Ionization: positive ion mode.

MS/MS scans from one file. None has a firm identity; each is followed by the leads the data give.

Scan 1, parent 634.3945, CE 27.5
VS, > 50 %: [89.060 / 91.055 [C7H7+] / 105.070 [C8H9+] / 117.070 [C9H9+] / 131.086 [C10H11+] / 133.086 / 145.101 [C11H13+] / 173.096 [C12H13O+]]
S, 15–50 %: [143.086 [C11H11+] / 231.138 [C15H19O2+]]
Call: Ion formula probably C35H56NO9+.

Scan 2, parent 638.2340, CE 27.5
VS, > 50 %: [339.134 [C19H19N2O4+] / 606.208 [C31H32N3O10+ (loss of CH4O)]]
S, 15–50 %: [148.076 [C9H10NO+] / 279.112 [C17H15N2O2+] / 335.102 [C19H15N2O4+] / 355.128 [C19H19N2O5+] / 367.128 [C20H19N2O5+] / 562.218 [C30H32N3O8+ (loss of C2H4O3)] / 574.182 [C30H28N3O9+ (loss of C2H8O2)]]
M, 4–15 %: [120.081 [C8H10N+]]
Call: Ion formula probably C32H36N3O11+.

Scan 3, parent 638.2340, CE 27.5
VS, > 50 %: [339.134 [C19H19N2O4+] / 606.207 [C31H32N3O10+ (loss of CH4O)]]
S, 15–50 %: [120.081 [C8H10N+] / 148.076 [C9H10NO+] / 279.112 [C17H15N2O2+] / 335.102 [C19H15N2O4+] / 355.129 [C19H19N2O5+] / 367.128 [C20H19N2O5+] / 562.218 [C30H32N3O8+ (loss of C2H4O3)] / 574.181 [C30H28N3O9+ (loss of C2H8O2)]]
Call: Ion formula probably C32H36N3O11+.

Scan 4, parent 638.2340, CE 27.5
VS, > 50 %: [339.133 [C19H19N2O4+] / 606.207 [C31H32N3O10+ (loss of CH4O)]]
S, 15–50 %: [120.081 [C8H10N+] / 148.076 [C9H10NO+] / 279.113 [C17H15N2O2+] / 335.102 [C19H15N2O4+] / 355.129 [C19H19N2O5+] / 367.128 [C20H19N2O5+] / 562.217 [C30H32N3O8+ (loss of C2H4O3)] / 574.181 [C30H28N3O9+ (loss of C2H8O2)]]
Call: Ion formula probably C32H36N3O11+.

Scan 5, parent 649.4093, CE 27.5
VS, > 50 %: [177.054 [C10H9O3+]]
S, 15–50 %: [95.086 [C7H11+] / 107.086 [C8H11+] / 117.034 [C8H5O+] / 119.086 [C9H11+] / 145.028 [C9H5O2+] / 189.164 [C14H21+] / 195.065 [C10H11O4+] / 203.179 [C15H23+] / 437.341 [C30H45O2+]]
Call: [M+H]+ of C40H56O7; a weak lead is Eucalyptolic acid, COc1cc(C=CC(=O)OC2C(O)CC3(C)C(CCC4(C)C3CC=C3C5CC(C)(C)CCC5(C(=O)O)CCC34C)C2(C)C)ccc1O or something close to it.

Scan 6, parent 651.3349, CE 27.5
VS, > 50 %: [651.334 [C32H52NaO12+ (precursor)]]
M, 4–15 %: [67.055 [C5H7+] / 93.070 [C7H9+] / 439.194 [C20H32NaO9+] / 453.210 [C21H34NaO9+ (loss of C11H18O3)]]
W, ≤ 4 %: [61.029 [C2H5O2+] / 79.055 [C6H7+] / 81.070 [C6H9+] / 85.029 [C4H5O2+] / 135.117 [C10H15+]]
Call: Ion C32H52NaO12+, likely [M+Na]+ of C32H52O12; structure open.

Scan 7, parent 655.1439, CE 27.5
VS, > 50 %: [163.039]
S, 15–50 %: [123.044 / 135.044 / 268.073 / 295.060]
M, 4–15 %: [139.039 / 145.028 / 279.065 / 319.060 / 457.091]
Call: Fragments with one fitting formula: 139.039 C7H7O3+, 123.044 C7H7O2+.

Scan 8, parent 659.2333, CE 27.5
VS, > 50 %: [581.203 [C32H29N4O7+ (loss of C2H6O3)] / 641.224 [C34H33N4O9+ (loss of H2O)]]
S, 15–50 %: [512.162 [C32H22N3O4+ (loss of C2H13NO6)] / 572.221 / 599.210 / 600.215 / 613.229 [C33H33N4O8+ (loss of CH2O2)] / 659.232 [C34H35N4O10+ (precursor)]]
M, 4–15 %: [437.162 [C26H21N4O3+] / 553.207]
Call: [M+H]+ of C34H34N4O10, probably Cc1c(CCC(=O)O)c2cc3[nH]c(cc4nc(cc5nc(cc1[nH]2)C(=O)C5(C)CC(=O)O)C(=O)C4(C)CC(=O)O)c(C)c3CCC(=O)O. Class: Tetrapyrroles and derivatives.
Candidates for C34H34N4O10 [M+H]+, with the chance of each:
  Cc1c(CCC(=O)O)c2cc3[nH]c(cc4nc(cc5nc(cc1[nH]2)C(=O)C5(C)CC(=O)O)C(=O)C4(C)CC(=O)O)c(C)c3CCC(=O)O, p=73%
  not listed, p=27%

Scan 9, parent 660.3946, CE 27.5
VS, > 50 %: [463.305 [C27H43O6+ (loss of C6H15NO6)]]
S, 15–50 %: [67.055 [C5H7+] / 79.055 [C6H7+] / 81.071 [C6H9+] / 93.070 [C7H9+] / 107.086 [C8H11+] / 269.174 [C15H25O4+]]
M, 4–15 %: [91.055 [C7H7+] / 95.086 [C7H11+] / 445.295]
Call: Ion C33H58NO12+, likely [M+NH4]+ of C33H54O12; structure open.

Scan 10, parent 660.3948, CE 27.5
VS, > 50 %: [463.305 [C27H43O6+ (loss of C6H15NO6)]]
S, 15–50 %: [67.055 [C5H7+] / 79.055 [C6H7+] / 81.070 [C6H9+] / 93.070 [C7H9+] / 107.086 [C8H11+] / 269.174 [C15H25O4+] / 445.295]
M, 4–15 %: [91.055 [C7H7+] / 149.132 [C11H17+]]
Call: Ion C33H58NO12+, likely [M+NH4]+ of C33H54O12; structure open.

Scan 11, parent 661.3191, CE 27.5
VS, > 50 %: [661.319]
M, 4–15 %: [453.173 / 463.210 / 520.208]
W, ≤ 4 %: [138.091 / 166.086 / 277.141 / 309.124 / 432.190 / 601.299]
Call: Neutral losses: C2H4O2 to 601.299. Fragments with one fitting formula: 138.091 C8H12NO+.

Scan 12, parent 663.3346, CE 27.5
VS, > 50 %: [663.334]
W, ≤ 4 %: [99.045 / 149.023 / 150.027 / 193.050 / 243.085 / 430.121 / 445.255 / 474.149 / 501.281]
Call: Neutral losses: C6H10O5 to 501.281. Fragments with one fitting formula: 99.045 C5H7O2+.

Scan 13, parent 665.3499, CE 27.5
VS, > 50 %: [665.350 [C33H54NaO12+ (precursor)]]
M, 4–15 %: [67.055 [C5H7+] / 81.070 [C6H9+] / 93.070 [C7H9+] / 453.209 [C21H34NaO9+]]
W, ≤ 4 %: [61.029 [C2H5O2+] / 73.029 [C3H5O2+] / 85.029 [C4H5O2+] / 97.029 [C5H5O2+] / 149.132 [C11H17+]]
Call: Ion C33H54NaO12+, likely [M+Na]+ of C33H54O12; structure open.

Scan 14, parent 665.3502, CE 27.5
VS, > 50 %: [665.350 [C33H54NaO12+ (precursor)]]
M, 4–15 %: [61.029 [C2H5O2+] / 81.070 [C6H9+] / 85.029 [C4H5O2+] / 93.070 [C7H9+] / 453.208]
W, ≤ 4 %: [67.055 [C5H7+] / 69.034 [C4H5O+] / 91.040 [C3H7O3+] / 97.029 [C5H5O2+]]
Call: Ion C33H54NaO12+, likely [M+Na]+ of C33H54O12; structure open.

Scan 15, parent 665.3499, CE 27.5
VS, > 50 %: [665.350 [C33H54NaO12+ (precursor)]]
S, 15–50 %: [453.209 [C21H34NaO9+]]
M, 4–15 %: [61.029 [C2H5O2+] / 81.070 [C6H9+]]
W, ≤ 4 %: [67.055 [C5H7+] / 69.034 [C4H5O+] / 73.029 [C3H5O2+] / 85.029 [C4H5O2+] / 93.070 [C7H9+] / 97.029 [C5H5O2+]]
Call: Ion C33H54NaO12+, likely [M+Na]+ of C33H54O12; structure open.

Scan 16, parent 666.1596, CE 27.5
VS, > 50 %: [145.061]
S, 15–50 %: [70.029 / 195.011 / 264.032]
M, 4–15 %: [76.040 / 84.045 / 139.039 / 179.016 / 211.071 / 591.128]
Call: Neutral losses: C2H5NO2 to 591.128. Fragments with one fitting formula: 145.061 C5H9N2O3+, 139.039 C7H7O3+, 84.045 C4H6NO+.

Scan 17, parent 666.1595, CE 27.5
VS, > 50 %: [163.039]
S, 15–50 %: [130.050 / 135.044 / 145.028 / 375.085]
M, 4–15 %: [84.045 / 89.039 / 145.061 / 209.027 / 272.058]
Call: Fragments with one fitting formula: 145.061 C5H9N2O3+, 130.050 C5H8NO3+, 89.039 C7H5+, 84.045 C4H6NO+.

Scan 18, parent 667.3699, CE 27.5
VS, > 50 %: [86.097 [C5H12N+]]
S, 15–50 %: [118.065 [C8H8N+] / 146.060 [C9H8NO+] / 259.144 [C15H19N2O2+]]
M, 4–15 %: [69.071 [C5H9+] / 120.081 [C8H10N+] / 188.143 [C13H18N+] / 440.219 [C24H30N3O5+] / 468.213 [C25H30N3O6+ (loss of C11H21NO2)] / 536.276 [C30H38N3O6+ (loss of C6H13NO2)]]
Call: Ion C36H51N4O8+, likely [M+H]+ of C36H50N4O8; structure open. Class: Carboxylic acids and derivatives.

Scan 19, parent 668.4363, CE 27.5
VS, > 50 %: [187.148 [C14H19+] / 205.159 [C14H21O+] / 453.336]
S, 15–50 %: [95.086 [C7H11+] / 107.086 [C8H11+] / 119.086 [C9H11+] / 145.101 [C11H13+] / 201.164 [C15H21+] / 203.179 [C15H23+] / 407.331]
Call: Ion C36H62NO10+, likely [M+NH4]+ of C36H58O10; structure open. Class: Prenol lipids.
Candidates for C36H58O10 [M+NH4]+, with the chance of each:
  Pedunculoside, CC1CCC2(C(=O)OC3OC(CO)C(O)C(O)C3O)CCC3(C)C(=CCC4C5(C)CCC(O)C(C)(CO)C5CCC43C)C2C1(C)O, p=12%
  CC1(C)CCC2(C(=O)OC3OC(CO)C(O)C(O)C3O)CCC3(C)C(=CCC4C5(C)CC(O)C(O)C(C)(C)C5CCC43C)C2C1O, p=7%
  CC1(C)CCC2(C(=O)O)CCC3(C)C(=CCC4C5(C)CC(O)C(OC6OC(CO)C(O)C(O)C6O)C(C)(CO)C5CCC43C)C2C1, p=6%
  not listed, p=75%

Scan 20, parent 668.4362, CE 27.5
VS, > 50 %: [201.164 [C15H21+] / 205.159 [C14H21O+] / 407.330 / 425.341 [C29H45O2+]]
S, 15–50 %: [107.086 [C8H11+] / 119.086 [C9H11+] / 145.101 [C11H13+] / 159.117 [C12H15+] / 187.148 [C14H19+] / 189.163 [C14H21+]]
Call: Ion C36H62NO10+, likely [M+NH4]+ of C36H58O10; structure open. Class: Prenol lipids.
Candidates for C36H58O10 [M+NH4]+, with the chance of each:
  Pedunculoside, CC1CCC2(C(=O)OC3OC(CO)C(O)C(O)C3O)CCC3(C)C(=CCC4C5(C)CCC(O)C(C)(CO)C5CCC43C)C2C1(C)O, p=12%
  CC1(C)CCC2(C(=O)OC3OC(CO)C(O)C(O)C3O)CCC3(C)C(=CCC4C5(C)CC(O)C(O)C(C)(C)C5CCC43C)C2C1O, p=7%
  CC1(C)CCC2(C(=O)O)CCC3(C)C(=CCC4C5(C)CC(O)C(OC6OC(CO)C(O)C(O)C6O)C(C)(CO)C5CCC43C)C2C1, p=6%
  not listed, p=75%

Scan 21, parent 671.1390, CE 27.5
VS, > 50 %: [271.060 [C15H11O5+] / 313.070 [C17H13O6+]]
S, 15–50 %: [137.023 [C7H5O3+] / 169.065 [C12H9O+] / 223.075 [C15H11O2+] / 249.055 [C16H9O3+] / 251.070 [C16H11O3+] / 295.060 [C17H11O5+] / 323.055 [C18H11O6+] / 653.128 [C35H25O13+ (loss of H2O)]]
Call: Ion C35H27O14+, likely [M+H]+ of C35H26O14; structure open.

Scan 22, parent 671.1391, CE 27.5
VS, > 50 %: [271.060 [C15H11O5+] / 313.070 [C17H13O6+]]
S, 15–50 %: [123.044 [C7H7O2+] / 137.023 [C7H5O3+] / 169.065 [C12H9O+] / 223.075 [C15H11O2+] / 249.055 [C16H9O3+] / 251.070 [C16H11O3+] / 295.060 [C17H11O5+] / 653.128 [C35H25O13+ (loss of H2O)]]
Call: Ion C35H27O14+, likely [M+H]+ of C35H26O14; structure open.

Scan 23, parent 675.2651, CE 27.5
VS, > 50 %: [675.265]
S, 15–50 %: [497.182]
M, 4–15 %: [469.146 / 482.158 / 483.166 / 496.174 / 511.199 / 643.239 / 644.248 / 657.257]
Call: Neutral losses: CH4O to 643.239.

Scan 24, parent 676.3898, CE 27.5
VS, > 50 %: [159.117 [C12H15+] / 201.164 [C15H21+] / 219.174 [C15H23O+]]
S, 15–50 %: [81.071 [C6H9+] / 83.050 [C5H7O+] / 105.070 [C8H9+] / 119.086 [C9H11+] / 131.085 [C10H11+] / 145.101 [C11H13+] / 161.132 [C12H17+]]
Call: Ion formula probably C33H58NO13+.

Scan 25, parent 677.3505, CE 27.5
VS, > 50 %: [677.350 [C34H54NaO12+ (precursor)]]
M, 4–15 %: [61.029 [C2H5O2+] / 67.055 [C5H7+] / 79.055 [C6H7+] / 81.071 [C6H9+] / 85.029 [C4H5O2+] / 93.070 [C7H9+] / 453.209 [C21H34NaO9+] / 465.208]
W, ≤ 4 %: [73.029 [C3H5O2+]]
Call: Ion formula probably C34H54NaO12+.

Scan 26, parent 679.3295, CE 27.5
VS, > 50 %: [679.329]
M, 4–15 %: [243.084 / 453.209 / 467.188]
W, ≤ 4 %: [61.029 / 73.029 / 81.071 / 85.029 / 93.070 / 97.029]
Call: Fragments with one fitting formula: 97.029 C5H5O2+, 93.070 C7H9+, 85.029 C4H5O2+.

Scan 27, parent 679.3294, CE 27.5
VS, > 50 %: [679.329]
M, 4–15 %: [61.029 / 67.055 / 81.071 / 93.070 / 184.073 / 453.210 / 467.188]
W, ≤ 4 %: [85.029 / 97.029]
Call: Fragments with one fitting formula: 97.029 C5H5O2+, 93.070 C7H9+, 85.029 C4H5O2+, 81.071 C6H9+.

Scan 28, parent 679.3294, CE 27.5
VS, > 50 %: [679.329 [C33H52NaO13+ (precursor)]]
M, 4–15 %: [61.029 [C2H5O2+] / 67.055 [C5H7+] / 81.071 [C6H9+] / 93.070 [C7H9+] / 453.210 [C21H34NaO9+] / 467.189 [C21H32NaO10+]]
W, ≤ 4 %: [73.029 [C3H5O2+] / 85.029 [C4H5O2+] / 97.029 [C5H5O2+]]
Call: Ion formula probably C33H52NaO13+.

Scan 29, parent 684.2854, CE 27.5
VS, > 50 %: [131.049 [C9H7O+] / 137.060 [C8H9O2+] / 161.060 [C10H9O2+]]
S, 15–50 %: [85.029 [C4H5O2+] / 103.055 [C8H7+] / 127.039 [C6H7O3+] / 163.060 [C6H11O5+] / 163.075 [C10H11O2+] / 325.144 [C20H21O4+] / 343.154 [C20H23O5+]]
Call: Ion C32H46NO15+, likely [M+NH4]+ of C32H42O15; structure open.

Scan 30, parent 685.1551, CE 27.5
VS, > 50 %: [271.060 [C15H11O5+] / 313.070 [C17H13O6+]]
S, 15–50 %: [137.023 [C7H5O3+] / 141.070 [C11H9+] / 169.065 [C12H9O+] / 197.060 [C13H9O2+] / 215.070 [C13H11O3+] / 231.029 [C12H7O5+] / 327.086 [C18H15O6+] / 337.070 [C19H13O6+]]
Call: Ion formula probably C36H29O14+.
